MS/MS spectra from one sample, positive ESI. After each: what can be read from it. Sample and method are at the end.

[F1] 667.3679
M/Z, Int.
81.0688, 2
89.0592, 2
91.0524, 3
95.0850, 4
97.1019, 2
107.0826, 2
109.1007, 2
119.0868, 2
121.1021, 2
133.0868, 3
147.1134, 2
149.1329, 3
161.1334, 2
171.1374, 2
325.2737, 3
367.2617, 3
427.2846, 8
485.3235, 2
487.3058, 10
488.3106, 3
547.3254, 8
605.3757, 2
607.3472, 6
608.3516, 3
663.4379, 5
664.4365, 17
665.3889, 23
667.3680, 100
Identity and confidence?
Small ions: 171.1374 C10H19O2+, 109.1007 C8H13+, 95.0850 C7H11+, 89.0592 C4H9O2+. Retention time: 344 s.

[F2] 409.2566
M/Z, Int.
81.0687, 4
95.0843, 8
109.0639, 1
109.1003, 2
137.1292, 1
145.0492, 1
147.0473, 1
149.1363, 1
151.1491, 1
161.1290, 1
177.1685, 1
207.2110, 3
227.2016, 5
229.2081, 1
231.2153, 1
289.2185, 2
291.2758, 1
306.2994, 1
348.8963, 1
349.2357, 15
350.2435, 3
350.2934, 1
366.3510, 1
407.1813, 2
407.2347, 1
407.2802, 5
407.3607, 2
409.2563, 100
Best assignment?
Ion formula probably C21H38NaO6+. A better scan would help confirm this. Retention time: 345 s.
Peak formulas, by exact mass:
  81.0687 = C6H9+
  95.0843 = C7H11+
  109.0639 = C7H9O+
  109.1003 = C8H13+
  145.0492 = C6H9O4+
  349.2357 = C21H33O4+
  350.2435 = C21H34O4+•
  409.2563 = C21H38NaO6+ (precursor)

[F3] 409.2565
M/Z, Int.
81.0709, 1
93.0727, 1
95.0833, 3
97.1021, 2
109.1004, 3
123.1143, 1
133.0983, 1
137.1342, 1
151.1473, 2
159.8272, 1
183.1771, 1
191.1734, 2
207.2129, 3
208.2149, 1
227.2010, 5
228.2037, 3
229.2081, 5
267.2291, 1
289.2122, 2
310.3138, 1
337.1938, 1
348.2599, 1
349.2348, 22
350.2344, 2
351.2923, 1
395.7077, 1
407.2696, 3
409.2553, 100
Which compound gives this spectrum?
Ion formula probably C21H38NaO6+. A better scan would help confirm this. Retention time: 345 s.
Peak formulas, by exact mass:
  109.1004 = C8H13+
  151.1473 = C11H19+
  267.2291 = C15H32NaO2+
  289.2122 = C17H30NaO2+
  349.2348 = C21H33O4+
  409.2553 = C21H38NaO6+ (precursor)

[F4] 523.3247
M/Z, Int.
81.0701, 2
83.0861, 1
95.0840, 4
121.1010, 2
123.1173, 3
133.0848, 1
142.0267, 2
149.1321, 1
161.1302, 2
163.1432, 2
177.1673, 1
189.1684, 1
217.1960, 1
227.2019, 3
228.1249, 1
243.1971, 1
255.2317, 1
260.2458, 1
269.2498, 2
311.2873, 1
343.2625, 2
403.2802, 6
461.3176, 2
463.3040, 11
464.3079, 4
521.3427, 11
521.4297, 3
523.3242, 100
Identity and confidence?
Ion formula probably C29H47O8+. A better scan would help confirm this. Retention time: 371 s.

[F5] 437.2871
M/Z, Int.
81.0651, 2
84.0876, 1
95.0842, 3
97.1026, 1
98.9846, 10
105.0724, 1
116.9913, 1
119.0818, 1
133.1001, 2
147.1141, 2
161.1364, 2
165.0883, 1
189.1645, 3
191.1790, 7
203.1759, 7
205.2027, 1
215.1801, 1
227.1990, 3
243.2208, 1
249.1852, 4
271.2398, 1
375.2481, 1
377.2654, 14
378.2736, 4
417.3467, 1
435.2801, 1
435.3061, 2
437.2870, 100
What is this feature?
Ion formula probably C23H42NaO6+. Retention time: 372 s.
Peak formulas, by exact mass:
  95.0842 = C7H11+
  133.1001 = C10H13+
  165.0883 = C8H14NaO2+
  191.1790 = C14H23+
  227.1990 = C14H27O2+
  271.2398 = C20H31+
  375.2481 = C21H36NaO4+
  377.2654 = C21H38NaO4+
  378.2736 = C23H38O4+•

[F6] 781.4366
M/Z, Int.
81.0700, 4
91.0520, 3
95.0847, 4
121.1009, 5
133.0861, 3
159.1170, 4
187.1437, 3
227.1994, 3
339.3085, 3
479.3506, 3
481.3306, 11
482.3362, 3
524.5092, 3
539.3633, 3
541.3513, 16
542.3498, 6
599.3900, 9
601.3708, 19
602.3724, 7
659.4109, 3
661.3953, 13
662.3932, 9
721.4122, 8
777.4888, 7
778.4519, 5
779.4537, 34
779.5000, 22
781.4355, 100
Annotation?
Losses from the precursor: C2H4O2 to 721.4122, C6H12O6 to 601.3708. Small ions: 121.1009 C9H13+, 95.0847 C7H11+, 81.0700 C6H9+. Retention time: 373 s.

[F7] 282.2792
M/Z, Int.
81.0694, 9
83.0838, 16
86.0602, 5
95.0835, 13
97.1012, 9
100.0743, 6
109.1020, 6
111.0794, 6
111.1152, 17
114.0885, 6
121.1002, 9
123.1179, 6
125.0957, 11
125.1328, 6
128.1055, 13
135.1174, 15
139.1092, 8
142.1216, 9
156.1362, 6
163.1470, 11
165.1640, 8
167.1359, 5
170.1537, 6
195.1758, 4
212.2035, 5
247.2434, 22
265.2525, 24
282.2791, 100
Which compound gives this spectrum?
Ion formula C18H36NO+; adduct and structure open. Retention time: 377 s.

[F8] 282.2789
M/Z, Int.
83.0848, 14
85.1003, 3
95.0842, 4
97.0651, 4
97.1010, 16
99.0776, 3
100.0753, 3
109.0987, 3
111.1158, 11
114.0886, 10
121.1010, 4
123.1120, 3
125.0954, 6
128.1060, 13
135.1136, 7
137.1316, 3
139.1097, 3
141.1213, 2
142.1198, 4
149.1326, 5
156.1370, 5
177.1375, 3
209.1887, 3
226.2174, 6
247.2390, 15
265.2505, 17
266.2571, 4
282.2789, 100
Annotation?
Ion C18H36NO+, likely [M+H]+ of C18H35NO; structure open. Retention time: 379 s.
Peak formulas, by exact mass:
  83.0848 = C6H11+
  85.1003 = C6H13+
  95.0842 = C7H11+
  97.0651 = C6H9O+
  97.1010 = C7H13+
  100.0753 = C5H10NO+
  111.1158 = C8H15+
  121.1010 = C9H13+
  125.0954 = C8H13O+
  128.1060 = C7H14NO+
  137.1316 = C10H17+
  149.1326 = C11H17+
  156.1370 = C9H18NO+
  209.1887 = C14H25O+
  265.2505 = C18H33O+
  282.2789 = C18H36NO+ (precursor)

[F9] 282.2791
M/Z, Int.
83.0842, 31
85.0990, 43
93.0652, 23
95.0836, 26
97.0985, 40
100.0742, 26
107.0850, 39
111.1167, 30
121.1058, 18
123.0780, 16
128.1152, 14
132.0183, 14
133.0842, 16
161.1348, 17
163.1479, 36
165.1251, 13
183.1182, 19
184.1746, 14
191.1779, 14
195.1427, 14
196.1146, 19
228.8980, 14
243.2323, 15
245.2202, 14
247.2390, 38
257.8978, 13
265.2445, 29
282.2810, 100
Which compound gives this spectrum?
Small ions: 111.1167 C8H15+. Retention time: 380 s.

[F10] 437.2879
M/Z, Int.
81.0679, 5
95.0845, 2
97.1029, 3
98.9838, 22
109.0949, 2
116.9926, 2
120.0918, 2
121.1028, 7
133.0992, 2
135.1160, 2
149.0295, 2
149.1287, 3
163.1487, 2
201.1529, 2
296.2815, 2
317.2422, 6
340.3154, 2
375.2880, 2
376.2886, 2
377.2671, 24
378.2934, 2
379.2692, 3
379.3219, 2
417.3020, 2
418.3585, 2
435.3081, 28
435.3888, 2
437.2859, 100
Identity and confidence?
Ion formula probably C23H42NaO6+. A better scan would help confirm this. Retention time: 384 s.
Peak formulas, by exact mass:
  95.0845 = C7H11+
  135.1160 = C10H15+
  317.2422 = C19H34NaO2+
  377.2671 = C23H37O4+
  437.2859 = C23H42NaO6+ (precursor)

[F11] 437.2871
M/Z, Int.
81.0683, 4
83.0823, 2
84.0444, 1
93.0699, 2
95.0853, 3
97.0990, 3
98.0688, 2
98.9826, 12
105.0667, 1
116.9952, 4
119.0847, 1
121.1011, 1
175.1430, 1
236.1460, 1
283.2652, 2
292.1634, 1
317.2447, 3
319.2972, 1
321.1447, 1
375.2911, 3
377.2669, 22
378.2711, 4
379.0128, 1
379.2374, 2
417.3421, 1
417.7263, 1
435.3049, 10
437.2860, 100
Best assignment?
Ion formula probably C23H42NaO6+. Retention time: 385 s.

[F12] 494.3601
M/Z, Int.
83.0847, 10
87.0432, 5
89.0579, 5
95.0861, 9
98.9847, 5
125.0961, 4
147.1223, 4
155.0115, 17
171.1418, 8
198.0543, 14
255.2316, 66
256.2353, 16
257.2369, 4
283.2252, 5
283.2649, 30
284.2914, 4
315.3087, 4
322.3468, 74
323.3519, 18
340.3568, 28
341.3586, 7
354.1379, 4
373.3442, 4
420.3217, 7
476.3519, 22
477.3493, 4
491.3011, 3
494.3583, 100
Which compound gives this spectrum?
Ion formula C25H53NO6P+; adduct and structure open. Retention time: 385 s.

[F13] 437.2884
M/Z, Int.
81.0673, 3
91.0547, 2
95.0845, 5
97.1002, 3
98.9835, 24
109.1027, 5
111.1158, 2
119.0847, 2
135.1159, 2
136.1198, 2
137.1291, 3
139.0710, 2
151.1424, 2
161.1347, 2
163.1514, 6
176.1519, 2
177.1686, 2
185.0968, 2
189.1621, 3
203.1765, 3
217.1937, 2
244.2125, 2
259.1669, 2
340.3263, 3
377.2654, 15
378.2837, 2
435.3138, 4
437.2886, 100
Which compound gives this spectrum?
Losses from the precursor: C2H4O2 to 377.2654. Small ions: 135.1159 C10H15+, 119.0847 C9H11+, 111.1158 C8H15+, 97.1002 C7H13+, 95.0845 C7H11+. Retention time: 386 s.

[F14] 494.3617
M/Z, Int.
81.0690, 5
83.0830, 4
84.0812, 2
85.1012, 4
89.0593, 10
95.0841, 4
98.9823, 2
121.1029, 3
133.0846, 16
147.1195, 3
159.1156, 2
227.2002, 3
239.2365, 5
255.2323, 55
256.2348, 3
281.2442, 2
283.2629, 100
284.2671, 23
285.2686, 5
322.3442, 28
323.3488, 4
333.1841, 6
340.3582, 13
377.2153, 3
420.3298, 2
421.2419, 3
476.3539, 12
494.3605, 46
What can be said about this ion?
Ion formula C25H53NO6P+; adduct and structure open. A better scan would help confirm this. Retention time: 387 s.

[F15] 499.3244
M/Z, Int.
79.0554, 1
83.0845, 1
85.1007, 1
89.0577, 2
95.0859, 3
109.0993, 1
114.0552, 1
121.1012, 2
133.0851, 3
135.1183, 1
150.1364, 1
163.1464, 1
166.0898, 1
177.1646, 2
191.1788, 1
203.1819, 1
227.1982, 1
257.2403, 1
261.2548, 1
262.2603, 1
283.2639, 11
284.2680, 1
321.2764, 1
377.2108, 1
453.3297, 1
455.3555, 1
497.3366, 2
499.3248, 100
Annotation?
Small ions: 133.0851 C6H13O3+, 85.1007 C6H13+, 83.0845 C6H11+. Often a marker: 133.0851 (polyethylene glycol unit); isomers are possible. Retention time: 388 s.

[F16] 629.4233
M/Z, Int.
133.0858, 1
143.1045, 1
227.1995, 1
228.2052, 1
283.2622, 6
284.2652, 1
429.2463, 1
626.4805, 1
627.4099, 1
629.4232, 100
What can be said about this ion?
Tentatively CCCCCCCCCCCC(=O)OCCOCCOCCOCCOCCOCCOCCOC(=O)CCCCC or a related isomer (C32H62O10, [M+Na]+). Retention time: 411 s.
Peak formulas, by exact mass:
  133.0858 = C6H13O3+
  227.1995 = C14H27O2+
  283.2622 = C18H35O2+
  629.4232 = C32H62NaO10+ (precursor)
Chance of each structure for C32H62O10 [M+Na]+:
  CCCCCCCCCCCC(=O)OCCOCCOCCOCCOCCOCCOCCOC(=O)CCCCC: 0.53
  other: 0.47

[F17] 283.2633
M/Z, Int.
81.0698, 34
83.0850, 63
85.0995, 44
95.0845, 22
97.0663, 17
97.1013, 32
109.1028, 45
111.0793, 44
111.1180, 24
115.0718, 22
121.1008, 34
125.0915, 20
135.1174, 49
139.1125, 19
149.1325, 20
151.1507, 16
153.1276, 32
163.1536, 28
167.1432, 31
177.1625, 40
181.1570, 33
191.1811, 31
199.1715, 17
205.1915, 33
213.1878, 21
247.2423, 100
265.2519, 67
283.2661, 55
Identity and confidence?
Losses from the precursor: H2O to 265.2519, 2 H2O to 247.2423. Small ions: 97.1013 C7H13+, 95.0845 C7H11+, 83.0850 C6H11+, 81.0698 C6H9+. Retention time: 412 s.

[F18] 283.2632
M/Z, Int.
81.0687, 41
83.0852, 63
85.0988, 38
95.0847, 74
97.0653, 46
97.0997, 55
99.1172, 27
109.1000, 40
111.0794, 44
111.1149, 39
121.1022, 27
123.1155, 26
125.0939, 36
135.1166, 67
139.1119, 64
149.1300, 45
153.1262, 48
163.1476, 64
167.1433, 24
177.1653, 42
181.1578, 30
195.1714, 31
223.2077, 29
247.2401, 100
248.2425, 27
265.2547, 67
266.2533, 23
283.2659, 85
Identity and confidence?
Losses from the precursor: 2 H2O to 247.2401. Small ions: 95.0847 C7H11+, 83.0852 C6H11+. Retention time: 414 s.

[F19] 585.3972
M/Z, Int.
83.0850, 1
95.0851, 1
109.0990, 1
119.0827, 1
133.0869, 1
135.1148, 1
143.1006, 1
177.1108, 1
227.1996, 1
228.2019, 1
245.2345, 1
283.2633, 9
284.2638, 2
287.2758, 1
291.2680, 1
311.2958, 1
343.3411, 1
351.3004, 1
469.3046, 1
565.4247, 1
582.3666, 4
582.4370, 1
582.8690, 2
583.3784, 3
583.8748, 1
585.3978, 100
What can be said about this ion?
Small ions: 95.0851 C7H11+, 83.0850 C6H11+. Retention time: 414 s.

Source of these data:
Species: Homo sapiens
MS platform: maXis
Material: feces (swab extract)
Extract: 90% ethanol
Study: AMG 500 09202016
Repository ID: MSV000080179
